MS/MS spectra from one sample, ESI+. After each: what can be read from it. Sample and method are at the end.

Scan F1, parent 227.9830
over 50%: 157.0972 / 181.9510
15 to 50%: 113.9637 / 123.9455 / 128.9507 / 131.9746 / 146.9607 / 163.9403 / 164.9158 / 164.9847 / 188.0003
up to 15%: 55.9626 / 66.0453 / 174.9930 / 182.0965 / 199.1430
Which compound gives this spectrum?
Reads as inorganic or metal-containing ion. Estimated probability 0.65. It comes off at 3.9 min.

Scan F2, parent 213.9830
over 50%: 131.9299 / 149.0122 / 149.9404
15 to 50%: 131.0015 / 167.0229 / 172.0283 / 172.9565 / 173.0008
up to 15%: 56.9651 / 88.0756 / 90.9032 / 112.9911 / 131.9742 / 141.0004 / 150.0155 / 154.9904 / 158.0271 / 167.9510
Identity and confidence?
Reads as inorganic or metal-containing ion. Estimated probability 0.80. It comes off at 3.9 min.

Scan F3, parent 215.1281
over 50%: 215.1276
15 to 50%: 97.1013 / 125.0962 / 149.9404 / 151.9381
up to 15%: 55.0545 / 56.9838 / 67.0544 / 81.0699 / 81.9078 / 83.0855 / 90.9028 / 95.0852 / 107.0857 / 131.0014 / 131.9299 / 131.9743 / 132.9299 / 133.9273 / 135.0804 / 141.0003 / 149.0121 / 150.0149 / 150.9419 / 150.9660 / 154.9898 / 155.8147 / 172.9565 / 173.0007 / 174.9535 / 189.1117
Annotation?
Ion C11H19O4+, likely [M+H]+ of C11H18O4; structure open. It comes off at 3.9 min.

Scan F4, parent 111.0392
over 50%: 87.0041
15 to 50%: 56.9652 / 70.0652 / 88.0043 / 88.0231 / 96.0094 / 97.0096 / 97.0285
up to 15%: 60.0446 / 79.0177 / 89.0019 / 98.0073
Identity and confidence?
Unassigned. It comes off at 4.0 min.

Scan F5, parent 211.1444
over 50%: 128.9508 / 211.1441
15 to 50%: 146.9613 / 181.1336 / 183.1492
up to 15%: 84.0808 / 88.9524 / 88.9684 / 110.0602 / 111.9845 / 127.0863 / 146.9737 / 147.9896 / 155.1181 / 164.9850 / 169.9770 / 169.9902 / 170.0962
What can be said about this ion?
Best ion formula, uncertain: C11H19N2O2+. Another ion of the same compound would help confirm this. It comes off at 4.0 min.

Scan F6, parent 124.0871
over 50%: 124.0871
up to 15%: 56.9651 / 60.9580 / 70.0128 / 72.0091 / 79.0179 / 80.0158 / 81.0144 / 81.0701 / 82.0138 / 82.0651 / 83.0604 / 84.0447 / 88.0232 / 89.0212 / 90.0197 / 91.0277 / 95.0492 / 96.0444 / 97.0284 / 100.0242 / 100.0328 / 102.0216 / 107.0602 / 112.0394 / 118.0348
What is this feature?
Best ion formula, uncertain: C6H10N3+. It comes off at 4.0 min.

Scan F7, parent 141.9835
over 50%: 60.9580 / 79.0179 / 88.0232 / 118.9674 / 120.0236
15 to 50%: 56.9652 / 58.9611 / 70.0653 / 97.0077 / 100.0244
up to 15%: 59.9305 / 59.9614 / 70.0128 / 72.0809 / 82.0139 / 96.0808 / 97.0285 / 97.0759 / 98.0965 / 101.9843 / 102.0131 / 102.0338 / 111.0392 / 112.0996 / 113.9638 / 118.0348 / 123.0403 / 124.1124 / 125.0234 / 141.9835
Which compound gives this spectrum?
No confident match or formula. It comes off at 4.1 min.

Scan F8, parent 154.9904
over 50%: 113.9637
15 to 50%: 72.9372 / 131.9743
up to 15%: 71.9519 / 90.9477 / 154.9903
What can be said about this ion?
Reads as inorganic or metal-containing ion. Estimated probability 0.80. It comes off at 4.1 min.

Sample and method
MS platform: Q Exactive
Study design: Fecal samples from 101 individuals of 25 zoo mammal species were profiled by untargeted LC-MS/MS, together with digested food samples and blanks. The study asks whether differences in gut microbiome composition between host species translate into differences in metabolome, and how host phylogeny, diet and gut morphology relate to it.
Run details: method: LC-MS/MS, Q Exactive, DDA; run type: blank
Dataset: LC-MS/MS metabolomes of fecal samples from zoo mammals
